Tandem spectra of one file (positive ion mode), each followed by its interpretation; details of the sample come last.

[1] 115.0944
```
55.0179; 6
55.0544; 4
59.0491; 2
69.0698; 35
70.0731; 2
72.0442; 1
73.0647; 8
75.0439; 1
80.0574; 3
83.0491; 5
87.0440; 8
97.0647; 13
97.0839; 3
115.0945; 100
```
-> No annotation. Elutes at 6.4 min.

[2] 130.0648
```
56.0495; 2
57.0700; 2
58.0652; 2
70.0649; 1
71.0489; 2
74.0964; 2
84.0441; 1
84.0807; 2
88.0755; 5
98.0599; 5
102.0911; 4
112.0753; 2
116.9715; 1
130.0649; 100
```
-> Tentative composition C9H8N+. The call may need more than this one scan. Elutes at 6.4 min.

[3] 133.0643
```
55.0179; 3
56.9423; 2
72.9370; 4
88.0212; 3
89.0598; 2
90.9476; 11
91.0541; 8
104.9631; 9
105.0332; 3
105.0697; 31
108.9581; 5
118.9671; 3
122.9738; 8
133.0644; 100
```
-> Ion C9H9O+, likely [M+H]+ of C9H8O; structure open. Elutes at 8.0 min.

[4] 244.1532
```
69.9554; 7
79.0155; 6
89.0596; 54 (C4H9O2+)
93.0698; 7 (C7H9+)
109.1011; 6 (C8H13+)
121.0645; 100 (C8H9O+)
125.0140; 6
133.0858; 17 (C6H13O3+)
139.0749; 6 (C8H11O2+)
165.0908; 48 (C10H13O2+)
195.9659; 9
221.1608; 6
227.1273; 18 (C12H19O4+)
230.8139; 6
```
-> Tentatively 2-[2-(2-phenoxyethoxy)ethoxy]ethanol, OCCOCCOCCOc1ccccc1 (C12H18O4, [M+NH4]+). (p = 0.62). Elutes at 8.0 min.
Possible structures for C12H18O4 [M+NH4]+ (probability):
  2-[2-(2-phenoxyethoxy)ethoxy]ethanol, OCCOCCOCCOc1ccccc1: 62%
  not listed: 38%

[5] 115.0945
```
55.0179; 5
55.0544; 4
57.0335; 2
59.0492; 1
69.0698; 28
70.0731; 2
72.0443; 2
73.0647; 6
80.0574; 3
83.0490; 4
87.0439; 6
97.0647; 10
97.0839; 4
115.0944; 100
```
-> Neutral losses: H2O to 97.0839, H2O + NH3 to 80.0574. Elutes at 8.6 min.

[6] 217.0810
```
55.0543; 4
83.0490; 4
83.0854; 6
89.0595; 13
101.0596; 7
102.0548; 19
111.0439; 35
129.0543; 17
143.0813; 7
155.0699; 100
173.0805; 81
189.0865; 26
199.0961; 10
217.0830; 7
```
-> Ion C8H13N2O5+, likely [M+H]+ of C8H12N2O5; structure open. Elutes at 9.0 min.

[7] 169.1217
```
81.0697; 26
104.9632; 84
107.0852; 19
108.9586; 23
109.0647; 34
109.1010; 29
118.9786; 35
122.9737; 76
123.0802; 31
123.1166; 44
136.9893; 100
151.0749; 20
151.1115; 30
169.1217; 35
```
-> Ion C10H17O2+, likely [M+H]+ of C10H16O2; structure open. Elutes at 9.1 min.

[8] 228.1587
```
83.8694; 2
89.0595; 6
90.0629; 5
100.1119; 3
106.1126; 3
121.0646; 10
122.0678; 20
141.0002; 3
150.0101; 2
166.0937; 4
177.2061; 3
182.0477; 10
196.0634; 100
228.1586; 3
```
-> Small ions: 89.0595 C4H9O2+. Elutes at 9.4 min.

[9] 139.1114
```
69.0335; 10 (C4H5O+)
69.0697; 15 (C5H9+)
79.0541; 12 (C6H7+)
81.0698; 10 (C6H9+)
83.0489; 21 (C5H7O+)
93.0697; 38 (C7H9+)
95.0491; 8 (C6H7O+)
95.0853; 14 (C7H11+)
97.0647; 47 (C6H9O+)
111.0802; 17 (C7H11O+)
121.0646; 38
121.1009; 23 (C9H13+)
125.0707; 66
139.1114; 100 (C9H15O+ (precursor))
```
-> Ion formula C9H15O+; adduct and structure open. (p = 0.99). Elutes at 11.0 min.

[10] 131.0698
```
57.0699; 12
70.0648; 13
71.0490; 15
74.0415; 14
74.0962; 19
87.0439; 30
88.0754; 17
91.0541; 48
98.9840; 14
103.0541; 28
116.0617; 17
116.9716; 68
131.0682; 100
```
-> Neutral losses: C2H4O2 to 71.0490, C2H2O3 to 57.0699. Small ions: 87.0439 C4H7O2+, 71.0490 C4H7O+, 70.0648 C4H8N+, 57.0699 C4H9+. Commonly read as 70.0648 (proline immonium), though other structures fit. Elutes at 11.2 min.

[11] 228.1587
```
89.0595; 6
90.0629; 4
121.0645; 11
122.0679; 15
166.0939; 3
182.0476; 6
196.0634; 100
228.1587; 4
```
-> Small ions: 89.0595 C4H9O2+. Elutes at 11.3 min.

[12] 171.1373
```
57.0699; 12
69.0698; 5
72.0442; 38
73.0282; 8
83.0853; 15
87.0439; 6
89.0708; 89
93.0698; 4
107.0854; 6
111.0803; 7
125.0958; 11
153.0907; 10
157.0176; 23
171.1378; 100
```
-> Ion C10H19O2+, likely [M+H]+ of C10H18O2; structure open. Elutes at 12.3 min.

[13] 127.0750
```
57.0336; 9 (C3H5O+)
57.0699; 9 (C4H9+)
67.0542; 12 (C5H7+)
69.0698; 14 (C5H9+)
71.0490; 16 (C4H7O+)
79.0540; 11 (C6H7+)
81.0697; 100 (C6H9+)
85.0282; 15 (C4H5O2+)
85.0647; 27 (C5H9O+)
98.9840; 15
99.0802; 22 (C6H11O+)
109.0646; 71 (C7H9O+)
109.1010; 36
127.0751; 91 (C7H11O2+ (precursor))
```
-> Ion C7H11O2+, likely [M+H]+ of C7H10O2; structure open. (p = 0.86). Elutes at 12.4 min.
Possible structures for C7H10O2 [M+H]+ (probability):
  5-methylhex-4-ene-2,3-dione, CC(=O)C(=O)C=C(C)C: 12%
  2-oxohept-3-enal, CCCC=CC(=O)C=O: 6%
  CC1CC(C)C(=O)C1=O: 6%
  2-methylhex-2-enedial, CC(C=O)=CCCC=O: 5%
  not listed: 71%

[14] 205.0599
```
71.0602; 22
87.0439; 10
135.0800; 4
144.0441; 24 (C9H6NO+)
145.1008; 7
146.9610; 4
159.0801; 5
159.1163; 6
162.0546; 81 (C9H8NO2+)
163.1114; 6
177.0906; 5
187.0499; 4 (C10H7N2O2+)
187.1113; 6
205.0602; 100 (C10H9N2O3+ (precursor))
```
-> Tentative composition C10H9N2O3+. (p = 0.76). Elutes at 12.7 min.

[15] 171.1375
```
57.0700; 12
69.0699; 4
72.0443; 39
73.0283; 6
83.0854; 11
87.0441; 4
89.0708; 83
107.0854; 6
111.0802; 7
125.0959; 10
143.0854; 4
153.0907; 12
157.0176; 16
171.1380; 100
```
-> Ion C10H19O2+, likely [M+H]+ of C10H18O2; structure open. Elutes at 13.1 min.

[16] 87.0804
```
53.0024; 11
55.0180; 20
55.0543; 16 (C4H7+)
59.0491; 21 (C3H7O+)
63.9536; 9
63.9725; 9
69.0698; 100 (C5H9+)
85.0181; 7
87.0803; 52 (C5H11O+ (precursor))
```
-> Ion C5H11O+, likely [M+H]+ of C5H10O; structure open. (p = 0.86). Elutes at 13.2 min.
Possible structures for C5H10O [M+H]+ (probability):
  Pentanal, CCCCC=O: 19%
  Cyclopentanol, OC1CCCC1: 6%
  1-Penten-3-ol, C=CC(O)CC: 5%
  Tetrahydropyran, C1CCOCC1: 5%
  not listed: 65%

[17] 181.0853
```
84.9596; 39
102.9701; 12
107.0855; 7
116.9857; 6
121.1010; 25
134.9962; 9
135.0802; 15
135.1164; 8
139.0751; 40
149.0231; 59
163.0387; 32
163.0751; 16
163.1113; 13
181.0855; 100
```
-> Ion formula C10H13O3+; adduct and structure open. Elutes at 13.6 min.

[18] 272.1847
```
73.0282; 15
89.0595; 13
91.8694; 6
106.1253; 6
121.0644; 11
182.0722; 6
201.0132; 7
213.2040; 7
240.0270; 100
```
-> Small ions: 89.0595 C4H9O2+, 73.0282 C3H5O2+. Elutes at 13.7 min.

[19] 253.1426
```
98.9840; 47
147.1166; 13 (C11H15+)
151.0752; 25 (C9H11O2+)
161.0958; 18 (C11H13O+)
175.1113; 18 (C12H15O+)
179.1061; 23 (C11H15O2+)
189.1272; 31 (C13H17O+)
193.1221; 31 (C12H17O2+)
207.1009; 13 (C12H15O3+)
207.1375; 32 (C13H19O2+)
217.1217; 47 (C14H17O2+)
235.1326; 100 (C14H19O3+)
235.1684; 16
253.1418; 53 (C14H21O4+ (precursor))
```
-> Ion C14H21O4+, likely [M+H]+ of C14H20O4; structure open. (p = 0.83). Elutes at 14.2 min.

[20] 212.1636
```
94.0650; 3
100.0755; 15 (C5H10NO+)
119.0601; 3
126.0912; 4
152.0705; 2
152.1431; 39 (C10H18N+)
166.1224; 4
194.0477; 4
194.1536; 100 (C12H20NO+)
195.0558; 12
212.1640; 90 (C12H22NO2+ (precursor))
```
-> Ion C12H22NO2+, likely [M+H]+ of C12H21NO2; structure open. (p = 0.77). Elutes at 14.3 min.

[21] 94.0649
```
53.0387; 2 (C4H5+)
54.0420; 1
55.8969; 1
59.9864; 1
65.0384; 1 (C5H5+)
66.0464; 16
69.0679; 1
79.9416; 1
80.0801; 1
92.0573; 4
94.0650; 100 (C6H8N+ (precursor))
```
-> Tentative composition C6H8N+. Another ion of the same compound would help confirm this. (p = 0.85). Elutes at 14.4 min.

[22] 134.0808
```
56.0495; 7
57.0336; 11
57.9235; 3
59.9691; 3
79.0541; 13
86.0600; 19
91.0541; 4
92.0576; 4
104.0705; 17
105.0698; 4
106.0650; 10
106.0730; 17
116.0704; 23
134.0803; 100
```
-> Neutral losses: H2O to 116.0704, CH2O to 104.0705. Ranked ion formulas (unconfirmed): C5H12NO3+ (score 0.96, explains 49%). Top candidate: [M+H]+ of C5H11NO3. Under C5H12NO3+: peaks explained: 116.0704 C5H10NO2+, 104.0705 C4H10NO2+, 86.0600 C4H8NO+, 57.0336 C3H5O+, 56.0495 C3H6N+. Elutes at 14.6 min.

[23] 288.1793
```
89.0596; 59 (C4H9O2+ (piece *CCOCCO))
93.0698; 5 (C7H9+)
121.0646; 100 (C8H9O+ (piece *CCOc1ccccc1))
133.0856; 31 (C6H13O3+ (piece *CCOCCOCCO))
158.0819; 5
165.0908; 44
234.1434; 6
270.1127; 6
270.1194; 6
270.1562; 8
271.1534; 12 (C14H23O5+)
```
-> Likely 2-[2-[2-(2-phenoxyethoxy)ethoxy]ethoxy]ethanol, OCCOCCOCCOCCOc1ccccc1 (C14H22O5, [M+NH4]+). Class: Phenol ethers. (p = 0.74). Elutes at 15.1 min.
Possible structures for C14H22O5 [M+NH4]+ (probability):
  2-[2-[2-(2-phenoxyethoxy)ethoxy]ethoxy]ethanol, OCCOCCOCCOCCOc1ccccc1: 74%
  not listed: 26%

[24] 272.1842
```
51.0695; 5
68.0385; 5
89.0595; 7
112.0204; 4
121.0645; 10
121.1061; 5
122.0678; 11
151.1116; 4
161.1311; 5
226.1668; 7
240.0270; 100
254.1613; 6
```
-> Tentative composition C14H26NO4+. This scan alone may not settle the call. Much of the strong signal is not assigned to this ion. Elutes at 15.2 min.

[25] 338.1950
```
81.0697; 15 (C6H9+)
85.0283; 8 (C4H5O2+)
85.0646; 31 (C5H9O+)
109.0647; 4
120.0805; 98 (C8H10N+)
127.0751; 60 (C7H11O2+)
146.0599; 3
163.0751; 6 (C10H11O2+)
166.0859; 5 (C9H12NO2+)
174.1275; 3
180.1015; 100 (C10H14NO2+)
246.1480; 18 (C15H20NO2+)
278.1746; 4 (C16H24NO3+)
306.1691; 3
```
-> Tentative composition C18H28NO5+. (p = 0.51). Elutes at 15.3 min.

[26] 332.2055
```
89.0596; 69 (C4H9O2+ (piece *CCOCCO))
93.0698; 9 (C7H9+)
107.0702; 3
121.0646; 100 (C8H9O+ (piece *CCOc1ccccc1))
133.0857; 43 (C6H13O3+ (piece *CCOCCOCCO))
139.0753; 3
147.0802; 8 (C10H11O+)
165.0907; 54 (C10H13O2+ (piece *CCOCCOc1ccccc1))
177.1120; 4 (C8H17O4+ (piece *CCOCCOCCOCCO))
209.1171; 11
286.1454; 2
314.1479; 3
314.1788; 3
315.1788; 8 (C16H27O6+)
```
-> Likely 2-[2-[2-[2-(2-phenoxyethoxy)ethoxy]ethoxy]ethoxy]ethanol, OCCOCCOCCOCCOCCOc1ccccc1 (C16H26O6, [M+NH4]+). (p = 0.76). Elutes at 15.3 min.
Possible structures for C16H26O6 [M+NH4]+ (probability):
  2-[2-[2-[2-(2-phenoxyethoxy)ethoxy]ethoxy]ethoxy]ethanol, OCCOCCOCCOCCOCCOc1ccccc1: 76%
  not listed: 24%

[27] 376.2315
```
86.0598; 13
89.0595; 72 (C4H9O2+)
93.0698; 6 (C7H9+)
121.0646; 100 (C8H9O+)
133.0857; 39 (C6H13O3+)
147.0803; 5 (C10H11O+)
165.0907; 59 (C10H13O2+)
177.1119; 9 (C8H17O4+)
209.1165; 9
221.1641; 19
240.0269; 11
247.1789; 9
332.2785; 3
358.2058; 4
```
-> Tentatively OCCOCCOCCOCCOCCOCCOc1ccccc1 (C18H30O7, [M+NH4]+). Class: Phenol ethers. (p = 0.64). Elutes at 15.5 min.
Possible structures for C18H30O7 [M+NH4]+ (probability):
  OCCOCCOCCOCCOCCOCCOc1ccccc1: 64%
  not listed: 36%

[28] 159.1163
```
72.0443; 5
81.0698; 3 (C6H9+)
90.9765; 3
98.9840; 2
99.0803; 2
105.0697; 3 (C8H9+)
114.0545; 2
114.0661; 5
117.0696; 7 (C9H9+)
127.0751; 2
131.0853; 18 (C10H11+)
144.0562; 2
144.0931; 3 (C11H12+•)
159.1165; 100 (C12H15+ (precursor))
```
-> Ion formula C12H15+; adduct and structure open. This scan alone may not settle the call. (p = 0.98). Elutes at 15.5 min.

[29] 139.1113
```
67.0541; 5 (C5H7+)
69.0334; 13 (C4H5O+)
69.0699; 11 (C5H9+)
79.0542; 7 (C6H7+)
81.0697; 10 (C6H9+)
83.0489; 26 (C5H7O+)
93.0697; 23 (C7H9+)
95.0854; 13 (C7H11+)
97.0647; 22 (C6H9O+)
111.0802; 8 (C7H11O+)
121.0644; 14
121.1009; 19 (C9H13+)
125.0707; 33
139.1115; 100 (C9H15O+ (precursor))
```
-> Ion formula C9H15O+; adduct and structure open. (p = 0.99). Elutes at 15.8 min.

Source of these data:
MS platform: Q Exactive HF
Study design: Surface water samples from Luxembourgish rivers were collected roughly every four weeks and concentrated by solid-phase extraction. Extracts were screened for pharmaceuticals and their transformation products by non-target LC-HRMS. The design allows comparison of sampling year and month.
Method: LC-HRMS Q Exactive HF, positive mode
Extract: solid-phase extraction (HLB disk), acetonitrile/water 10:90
Setting: river, Luxembourg monitoring
Material: river surface water
Project: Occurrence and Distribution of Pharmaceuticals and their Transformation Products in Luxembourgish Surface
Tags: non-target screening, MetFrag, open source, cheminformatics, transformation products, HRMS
